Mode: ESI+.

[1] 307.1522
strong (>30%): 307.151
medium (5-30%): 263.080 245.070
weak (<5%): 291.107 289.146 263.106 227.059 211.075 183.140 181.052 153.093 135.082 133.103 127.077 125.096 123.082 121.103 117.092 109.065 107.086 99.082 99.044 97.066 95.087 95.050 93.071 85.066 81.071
Ion formula C15H24NaO5+; adduct and structure open. This scan alone may not settle the call. Retention time: 2.8 min.

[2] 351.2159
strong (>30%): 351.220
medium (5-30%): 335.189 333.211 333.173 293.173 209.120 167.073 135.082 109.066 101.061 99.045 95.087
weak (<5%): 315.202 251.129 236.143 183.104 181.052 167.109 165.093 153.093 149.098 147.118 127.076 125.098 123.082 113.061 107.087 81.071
By mass alone: 127.076 C7H11O2+, 99.045 C5H7O2+. Retention time: 2.8 min.

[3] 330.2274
strong (>30%): 267.159 [C15H23O4+ (loss of C2H9NO)] 209.117 151.075 [C9H11O2+]
medium (5-30%): 330.228 [C17H32NO5+ (precursor)] 315.086 310.091 287.132 285.116 268.163 255.101 253.089 251.164 [C15H23O3+ (loss of C2H9NO2)] 249.148 [C15H21O3+ (loss of C2H11NO2)] 233.157 231.139 [C15H19O2+ (loss of C2H13NO3)] 227.107 213.152 [C15H19N+•] 210.121 195.083 189.091 167.107 [C10H15O2+] 167.073 163.077 155.109 149.060 [C9H9O2+] 137.060 [C8H9O2+] 123.081 [C8H11O+] 99.045 [C5H7O2+]
[M+NH4]+ of C17H28O5; best candidate, uncertain: Arteether, CCOC1OC2OC3(C)CCC4C(C)CCC(C1C)C24OO3. Retention time: 2.8 min.
Candidates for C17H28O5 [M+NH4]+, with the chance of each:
  Arteether, CCOC1OC2OC3(C)CCC4C(C)CCC(C1C)C24OO3, p=58%
  CCOC1OC(C(=O)O)=CC(C2CCCCC2)C1CCCO, p=10%
  other, p=32%

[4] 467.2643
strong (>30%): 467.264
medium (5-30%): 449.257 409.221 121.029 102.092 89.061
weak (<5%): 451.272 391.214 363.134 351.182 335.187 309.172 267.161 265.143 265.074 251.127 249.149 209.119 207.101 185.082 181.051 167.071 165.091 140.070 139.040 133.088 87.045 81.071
By mass alone: 102.092 C5H12NO+. Retention time: 3.0 min.

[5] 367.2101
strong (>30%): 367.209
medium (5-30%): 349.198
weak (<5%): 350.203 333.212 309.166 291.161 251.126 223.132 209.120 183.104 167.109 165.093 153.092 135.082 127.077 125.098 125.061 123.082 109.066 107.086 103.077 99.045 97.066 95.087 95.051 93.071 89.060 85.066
By mass alone: 107.086 C8H11+, 99.045 C5H7O2+, 89.060 C4H9O2+. Possible markers: 89.060 (polyethylene glycol unit). Retention time: 2.8 min.

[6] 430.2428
strong (>30%): 430.243 [C21H36NO8+ (precursor)] 216.123 [C10H18NO4+]
medium (5-30%): 217.126 159.065 [C7H11O4+] 123.117 [C9H15+] 115.039 [C5H7O3+] 102.092 [C5H12NO+] 99.044 [C5H7O2+] 84.081 [C5H10N+ tetrahydropyridinium (piperidine type)] 81.070 [C6H9+]
weak (<5%): 242.139 [C12H20NO4+] 176.092 [C7H14NO4+] 124.120 89.060 [C4H9O2+]
[M+H]+ of C21H35NO8, probably COC(=O)CCC(=O)OCCN1C(C)(C)CC(OC(=O)CCC(=O)OC)CC1(C)C. Retention time: 2.6 min.
Candidates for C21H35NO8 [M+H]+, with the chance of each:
  COC(=O)CCC(=O)OCCN1C(C)(C)CC(OC(=O)CCC(=O)OC)CC1(C)C, p=78%
  other, p=22%

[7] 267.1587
strong (>30%): 267.157 [C15H23O4+ (precursor)] 263.080 249.148 [C15H21O3+ (loss of H2O)] 245.069 227.059 209.117 [C12H17O3+ (loss of C3H6O)] 99.044 [C5H7O2+]
medium (5-30%): 250.152 231.138 [C15H19O2+ (loss of 2 H2O)] 210.124 207.138 [C13H19O2+ (loss of C2H4O2)] 191.107 [C12H15O2+ (loss of C3H8O2)] 189.127 [C13H17O+ (loss of C2H6O3)] 167.109 163.112 [C11H15O+] 149.096 [C10H13O+] 145.101 [C11H13+] 141.091 [C8H13O2+] 125.096 [C8H13O+] 125.060 [C7H9O2+] 123.080 [C8H11O+] 121.101 [C9H13+] 111.081 [C7H11O+] 107.086 [C8H11+] 107.049 [C7H7O+] 97.066 95.086 [C7H11+] 85.066
Ion formula C15H23O4+; adduct and structure open. Retention time: 2.8 min.

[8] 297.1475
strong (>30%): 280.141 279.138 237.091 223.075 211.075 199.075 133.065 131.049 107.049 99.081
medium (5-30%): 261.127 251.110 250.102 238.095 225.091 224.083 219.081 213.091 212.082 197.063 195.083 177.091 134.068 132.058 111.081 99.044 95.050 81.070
Mass differences fit H2O to 279.138, 2 H2O to 261.127. Formula candidates: C19H21O3+ (84% of fragment height); C11H25N2O5S+ (82% of fragment height). Under C19H21O3+: main product ions: 279.138 C19H19O2+, 261.127 C19H17O+, 237.091 C16H13O2+, 225.091 C15H13O2+, 223.075 C15H11O2+, 219.081 C16H11O+, 213.091 C14H13O2+, 211.075 C14H11O2+, 199.075 C13H11O2+, 177.091 C11H13O2+, 133.065 C9H9O+, 131.049 C9H7O+, 111.081 C7H11O+, 107.049 C7H7O+, 99.081 C6H11O+, 99.044 C5H7O2+, 95.050 C6H7O+, 81.070 C6H9+. Retention time: 3.0 min.

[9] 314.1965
strong (>30%): 314.197 [C16H28NO5+ (precursor)] 183.101 [C10H15O3+] 149.060 [C9H9O2+] 123.117 [C9H15+] 99.044 [C5H7O2+]
medium (5-30%): 281.143 269.143 269.085 251.129 [C14H19O4+ (loss of C2H9NO)] 209.120 165.093 151.076 [C9H11O2+] 151.040 [C8H7O3+] 141.092 [C8H13O2+] 137.061 [C8H9O2+] 127.077 125.061 123.082 121.102 [C9H13+] 115.040 111.082 [C7H11O+] 109.102 [C8H13+] 109.066 105.035 102.092 [C5H12NO+] 95.087 95.050 [C6H7O+] 81.070 [C6H9+]
Ion formula probably C16H28NO5+. Retention time: 2.7 min.

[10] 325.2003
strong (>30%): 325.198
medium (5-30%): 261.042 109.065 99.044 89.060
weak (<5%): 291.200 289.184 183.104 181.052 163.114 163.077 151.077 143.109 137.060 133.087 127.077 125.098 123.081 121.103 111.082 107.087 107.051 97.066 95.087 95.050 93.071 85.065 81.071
By mass alone: 123.081 C8H11O+, 109.065 C7H9O+, 99.044 C5H7O2+, 95.050 C6H7O+, 89.060 C4H9O2+, 85.065 C5H9O+. Possible markers: 89.060 (polyethylene glycol unit). Retention time: 2.8 min.

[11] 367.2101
strong (>30%): 367.210 [C18H32NaO6+ (precursor)]
medium (5-30%): 349.198 [C18H30NaO5+ (loss of H2O)] 315.086 236.139 218.129
weak (<5%): 351.123 350.207 349.163 310.176 309.173 307.102 251.129 237.144 211.097 [C11H15O4+] 195.103 [C11H15O3+] 167.108 165.092 [C10H13O2+] 153.093 151.113 133.088 123.082 109.066 107.087 103.041 99.045 [C5H7O2+] 95.087 89.060 [C4H9O2+] 87.045
Tentatively delta14-9-PhytoF, CCC(O)C=CC(O)C1CC(O)C(CCCCCCCC(=O)O)O1 or a related isomer (C18H32O6, [M+Na]+). Retention time: 2.7 min.
Candidates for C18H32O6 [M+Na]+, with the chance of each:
  delta14-9-PhytoF, CCC(O)C=CC(O)C1CC(O)C(CCCCCCCC(=O)O)O1, p=13%
  delta10-13-PhytoF, CCC1OC(C(O)C=CC(O)CCCCCCCC(=O)O)CC1O, p=6%
  delta14-10-PhytoF, CCC(O)C=CC1OC(C(O)CCCCCCCC(=O)O)CC1O, p=6%
  FA 18:2+4O, CCC(O)C1CC(O)C(C=CC(O)CCCCCCCC(=O)O)O1, p=6%
  CCC(O)C1CC(O)C(CC=CCC(O)CCCCCC(=O)O)O1, p=5%
  other, p=64%

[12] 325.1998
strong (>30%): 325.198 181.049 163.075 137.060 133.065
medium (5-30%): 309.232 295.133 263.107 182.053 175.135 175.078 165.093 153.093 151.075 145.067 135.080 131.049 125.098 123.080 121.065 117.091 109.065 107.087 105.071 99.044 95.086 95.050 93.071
By mass alone: 123.080 C8H11O+, 121.065 C8H9O+, 117.091 C6H13O2+, 109.065 C7H9O+, 99.044 C5H7O2+, 95.086 C7H11+. Formula candidates: C18H29O5+ (75% of fragment height). Retention time: 2.9 min.

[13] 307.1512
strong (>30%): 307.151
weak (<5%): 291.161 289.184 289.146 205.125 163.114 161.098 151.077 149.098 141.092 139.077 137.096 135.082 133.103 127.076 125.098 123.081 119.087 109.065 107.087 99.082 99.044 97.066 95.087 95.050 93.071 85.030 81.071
Ion formula C15H24NaO5+; adduct and structure open. This scan alone may not settle the call. Retention time: 2.7 min.

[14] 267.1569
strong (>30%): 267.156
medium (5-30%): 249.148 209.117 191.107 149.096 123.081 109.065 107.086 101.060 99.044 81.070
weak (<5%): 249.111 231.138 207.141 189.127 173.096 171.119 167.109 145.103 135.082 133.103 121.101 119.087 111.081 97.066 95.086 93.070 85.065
Ion formula probably C13H24NaO4+. This ion alone may not settle the call. Retention time: 2.7 min.

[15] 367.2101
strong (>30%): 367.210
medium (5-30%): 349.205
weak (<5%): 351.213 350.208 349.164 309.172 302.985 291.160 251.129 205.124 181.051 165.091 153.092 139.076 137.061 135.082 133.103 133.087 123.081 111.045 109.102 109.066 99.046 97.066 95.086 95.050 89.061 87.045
By mass alone: 123.081 C8H11O+, 111.045 C6H7O2+, 95.086 C7H11+, 95.050 C6H7O+. Retention time: 2.6 min.

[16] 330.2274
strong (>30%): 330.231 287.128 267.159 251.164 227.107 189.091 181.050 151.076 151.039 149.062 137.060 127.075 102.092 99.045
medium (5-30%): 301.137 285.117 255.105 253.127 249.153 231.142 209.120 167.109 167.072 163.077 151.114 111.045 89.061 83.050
Ion formula probably C17H32NO5+. Retention time: 2.6 min.

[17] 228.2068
strong (>30%): 183.149 [C10H19N2O+ (loss of C2H7N)] 156.138 [C9H18NO+ (loss of C3H8N2)]
medium (5-30%): 184.153 157.142
Ion formula probably C12H26N3O+. This scan alone may not settle the call. Retention time: 2.9 min.

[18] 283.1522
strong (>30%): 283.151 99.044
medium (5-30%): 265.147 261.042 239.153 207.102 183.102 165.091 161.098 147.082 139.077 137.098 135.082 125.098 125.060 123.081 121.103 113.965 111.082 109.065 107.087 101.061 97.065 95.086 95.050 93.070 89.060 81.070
By mass alone: 125.060 C7H9O2+, 123.081 C8H11O+, 109.065 C7H9O+, 99.044 C5H7O2+, 97.065 C6H9O+, 95.086 C7H11+, 93.070 C7H9+, 89.060 C4H9O2+, 81.070 C6H9+. Possible markers: 89.060 (polyethylene glycol unit). Retention time: 2.8 min.

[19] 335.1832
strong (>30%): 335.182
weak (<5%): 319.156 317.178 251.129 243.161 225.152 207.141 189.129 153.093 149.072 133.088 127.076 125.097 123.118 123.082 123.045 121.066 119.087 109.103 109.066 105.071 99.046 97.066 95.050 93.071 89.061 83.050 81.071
Ion formula probably C17H28NaO5+. This scan alone may not settle the call. Retention time: 2.8 min.

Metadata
Listed for the study as a whole: Homo sapiens, environmental samples
Acquired on: Orbitrap (Q-Exactive)
Study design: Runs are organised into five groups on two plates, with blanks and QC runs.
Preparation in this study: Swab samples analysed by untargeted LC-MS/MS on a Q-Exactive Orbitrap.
Sample: material: swab
MassIVE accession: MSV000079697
